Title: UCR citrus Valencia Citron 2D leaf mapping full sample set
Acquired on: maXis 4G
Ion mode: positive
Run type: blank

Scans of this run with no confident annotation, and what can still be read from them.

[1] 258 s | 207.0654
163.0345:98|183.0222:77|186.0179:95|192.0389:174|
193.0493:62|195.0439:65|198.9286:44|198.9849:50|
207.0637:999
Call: Composition C11H11O4+; not identified further. A better scan would help confirm this.

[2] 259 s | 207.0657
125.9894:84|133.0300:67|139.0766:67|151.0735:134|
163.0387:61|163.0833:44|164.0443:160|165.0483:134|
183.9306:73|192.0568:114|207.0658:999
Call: Composition C11H11O4+; not identified further. A better scan would help confirm this.

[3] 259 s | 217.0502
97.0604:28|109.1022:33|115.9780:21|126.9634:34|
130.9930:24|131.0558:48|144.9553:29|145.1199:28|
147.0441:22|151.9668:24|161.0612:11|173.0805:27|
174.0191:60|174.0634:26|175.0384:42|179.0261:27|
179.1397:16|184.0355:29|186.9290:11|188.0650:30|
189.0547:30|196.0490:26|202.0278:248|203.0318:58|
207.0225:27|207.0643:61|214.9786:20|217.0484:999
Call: Composition C12H9O4+; not identified further. A better scan would help confirm this.

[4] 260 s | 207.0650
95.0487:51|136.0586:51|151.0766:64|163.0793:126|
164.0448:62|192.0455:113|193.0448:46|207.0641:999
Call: Composition C11H11O4+; not identified further. A better scan would help confirm this.

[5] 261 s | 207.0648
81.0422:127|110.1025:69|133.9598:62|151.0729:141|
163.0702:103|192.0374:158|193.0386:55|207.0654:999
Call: Likely formula C11H10O4 ([M+H]+, ion C11H11O4+).

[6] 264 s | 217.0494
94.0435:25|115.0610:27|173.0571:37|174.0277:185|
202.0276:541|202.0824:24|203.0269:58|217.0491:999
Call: Composition C12H9O4+; not identified further. A better scan would help confirm this.

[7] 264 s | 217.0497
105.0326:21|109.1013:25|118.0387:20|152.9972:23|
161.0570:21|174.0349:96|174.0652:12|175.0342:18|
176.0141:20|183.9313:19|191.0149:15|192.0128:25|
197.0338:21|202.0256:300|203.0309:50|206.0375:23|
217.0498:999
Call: [M+H]+ of C12H8O4; a weak lead is Isobergaptene, COc1cc2occc2c2oc(=O)ccc12 or something close to it. A better scan would help confirm this.
Structure candidates for C12H8O4 [M+H]+, most likely first: Bergapten, COc1c2ccoc2cc2oc(=O)ccc12 (0.30); 2-methoxyfuro[3,2-g]chromen-5-one, COc1cc2cc3c(=O)ccoc3cc2o1 (0.05); 4-methoxyfuro[2,3-f]chromen-7-one, COc1cc2oc(=O)ccc2c2occc12 (0.04); Isobergaptene, COc1cc2occc2c2oc(=O)ccc12 (0.03); 2-methoxyfuro[3,2-g]chromen-7-one, COc1cc2cc3ccc(=O)oc3cc2o1 (0.03); other (0.55)
Annotated peaks: 105.0326 C7H5O+ (loss of C5H4O3); 217.0498 C12H9O4+ (precursor)

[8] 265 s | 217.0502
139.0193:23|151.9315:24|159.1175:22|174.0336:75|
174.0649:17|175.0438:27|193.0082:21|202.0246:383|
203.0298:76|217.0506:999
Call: [M+H]+ of C12H8O4; a weak lead is Isobergaptene, COc1cc2occc2c2oc(=O)ccc12 or something close to it. A better scan would help confirm this.
Structure candidates for C12H8O4 [M+H]+, most likely first: Bergapten, COc1c2ccoc2cc2oc(=O)ccc12 (0.30); 2-methoxyfuro[3,2-g]chromen-5-one, COc1cc2cc3c(=O)ccoc3cc2o1 (0.05); 4-methoxyfuro[2,3-f]chromen-7-one, COc1cc2oc(=O)ccc2c2occc12 (0.04); Isobergaptene, COc1cc2occc2c2oc(=O)ccc12 (0.03); 2-methoxyfuro[3,2-g]chromen-7-one, COc1cc2cc3ccc(=O)oc3cc2o1 (0.03); other (0.55)

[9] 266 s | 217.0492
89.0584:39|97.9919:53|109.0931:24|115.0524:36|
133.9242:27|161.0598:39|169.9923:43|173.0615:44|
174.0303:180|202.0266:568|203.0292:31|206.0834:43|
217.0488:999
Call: [M+H]+ of C12H8O4; a weak lead is Isobergaptene, COc1cc2occc2c2oc(=O)ccc12 or something close to it. A better scan would help confirm this.
Structure candidates for C12H8O4 [M+H]+, most likely first: Bergapten, COc1c2ccoc2cc2oc(=O)ccc12 (0.30); 2-methoxyfuro[3,2-g]chromen-5-one, COc1cc2cc3c(=O)ccoc3cc2o1 (0.05); 4-methoxyfuro[2,3-f]chromen-7-one, COc1cc2oc(=O)ccc2c2occc12 (0.04); Isobergaptene, COc1cc2occc2c2oc(=O)ccc12 (0.03); 2-methoxyfuro[3,2-g]chromen-7-one, COc1cc2cc3ccc(=O)oc3cc2o1 (0.03); other (0.55)
Annotated peaks: 161.0598 C10H9O2+ (loss of C2O2); 217.0488 C12H9O4+ (precursor)

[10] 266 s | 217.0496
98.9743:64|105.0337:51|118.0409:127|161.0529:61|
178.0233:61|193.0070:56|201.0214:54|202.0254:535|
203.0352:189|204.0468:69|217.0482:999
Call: Likely formula C12H8O4 ([M+H]+, ion C12H9O4+).
Structure candidates for C12H8O4 [M+H]+, most likely first: 4-methoxyfuro[2,3-g]isochromen-5-one, COc1c2ccoc2cc2ccoc(=O)c12 (0.17); 6-methoxyfuro[2,3-c]chromen-4-one, COc1cccc2c1oc(=O)c1occc12 (0.14); 4-methoxyfuro[3,2-g]chromen-5-one, COc1c2ccoc2cc2occc(=O)c12 (0.13); 4-methoxyfuro[2,3-f]chromen-7-one, COc1cc2oc(=O)ccc2c2occc12 (0.09); 4-methoxyfuro[2,3-g]chromen-6-one, COc1c2ccoc2cc2ccc(=O)oc12 (0.06); other (0.41)
Annotated peaks: 105.0337 C7H5O+ (loss of C5H4O3); 217.0482 C12H9O4+ (precursor)

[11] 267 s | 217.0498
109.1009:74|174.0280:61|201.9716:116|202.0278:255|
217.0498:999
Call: Ion formula probably C12H9O4+.

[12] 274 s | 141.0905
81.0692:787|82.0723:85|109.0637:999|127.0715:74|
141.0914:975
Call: Composition C8H13O2+; not identified further. A better scan would help confirm this.
Annotated peaks: 81.0692 C6H9+ (loss of C2H4O2); 109.0637 C7H9O+ (loss of CH4O); 141.0914 C8H13O2+ (precursor)

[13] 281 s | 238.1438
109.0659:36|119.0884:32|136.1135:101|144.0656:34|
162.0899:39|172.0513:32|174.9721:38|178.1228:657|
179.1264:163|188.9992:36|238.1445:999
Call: Likely formula C13H19NO3 ([M+H]+, ion C13H20NO3+). A better scan would help confirm this.
Annotated peaks: 144.0656 C6H10NO3+ (loss of C7H10); 162.0899 C10H12NO+ (loss of C3H8O2); 178.1228 C11H16NO+ (loss of C2H4O2); 238.1445 C13H20NO3+ (precursor)

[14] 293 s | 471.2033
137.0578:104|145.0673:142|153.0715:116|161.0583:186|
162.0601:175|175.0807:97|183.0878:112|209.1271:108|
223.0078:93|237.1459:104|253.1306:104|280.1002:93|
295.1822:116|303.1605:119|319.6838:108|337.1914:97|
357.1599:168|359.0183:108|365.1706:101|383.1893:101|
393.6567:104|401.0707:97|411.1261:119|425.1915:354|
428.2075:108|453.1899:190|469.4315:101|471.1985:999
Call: Ion formula probably C26H31O8+. A better scan would help confirm this.

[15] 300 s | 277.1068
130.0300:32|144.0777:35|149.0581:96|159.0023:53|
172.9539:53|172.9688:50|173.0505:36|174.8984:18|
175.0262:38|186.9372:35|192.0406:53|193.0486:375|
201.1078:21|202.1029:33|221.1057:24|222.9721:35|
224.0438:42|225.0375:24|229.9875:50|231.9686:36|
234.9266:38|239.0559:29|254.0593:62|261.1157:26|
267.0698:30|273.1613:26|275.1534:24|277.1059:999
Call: Likely formula C15H16O5 ([M+H]+, ion C15H17O5+).
Annotated peaks: 149.0581 C9H9O2+ (loss of C6H8O3); 193.0486 C10H9O4+ (loss of C5H8O); 277.1059 C15H17O5+ (precursor)

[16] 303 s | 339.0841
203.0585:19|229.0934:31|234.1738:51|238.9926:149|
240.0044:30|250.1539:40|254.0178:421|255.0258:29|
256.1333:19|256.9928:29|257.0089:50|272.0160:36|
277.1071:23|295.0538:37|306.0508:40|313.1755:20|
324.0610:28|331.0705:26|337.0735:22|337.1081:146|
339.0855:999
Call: Likely formula C17H16O6 ([M+Na]+, ion C17H16NaO6+). Likely class: Coumarins and derivatives.
Structure candidates for C17H16O6 [M+Na]+, most likely first: Byakangelicol, COc1c2ccoc2c(OCC2OC2(C)C)c2oc(=O)ccc12 (0.30); C=C(C)C(O)COc1c2occc2c(OC)c2ccc(=O)oc12 (0.13); Isobyakangelicol, COc1c2ccoc2c(OCC(=O)C(C)C)c2oc(=O)ccc12 (0.12); 9-methoxy-4-(3-methyl-2-oxobutoxy)furo[3,2-g]chromen-7-one, COc1c2occc2c(OCC(=O)C(C)C)c2ccc(=O)oc12 (0.04); other (0.41)

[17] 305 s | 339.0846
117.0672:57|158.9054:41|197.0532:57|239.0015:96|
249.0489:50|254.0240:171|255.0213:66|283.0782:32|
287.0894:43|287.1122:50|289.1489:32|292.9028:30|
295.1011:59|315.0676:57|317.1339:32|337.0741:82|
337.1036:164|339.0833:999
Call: Composition C17H16NaO6+; not identified further. A better scan would help confirm this.

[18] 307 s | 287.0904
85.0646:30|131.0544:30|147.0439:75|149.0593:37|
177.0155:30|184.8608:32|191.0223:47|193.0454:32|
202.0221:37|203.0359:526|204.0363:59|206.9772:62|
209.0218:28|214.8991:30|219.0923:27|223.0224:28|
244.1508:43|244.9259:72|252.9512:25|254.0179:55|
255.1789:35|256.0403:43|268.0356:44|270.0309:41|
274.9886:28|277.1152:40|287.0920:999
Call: Likely formula C16H14O5 ([M+H]+, ion C16H15O5+).

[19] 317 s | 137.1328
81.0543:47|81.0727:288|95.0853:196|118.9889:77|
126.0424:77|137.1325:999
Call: Composition C10H17+; not identified further.
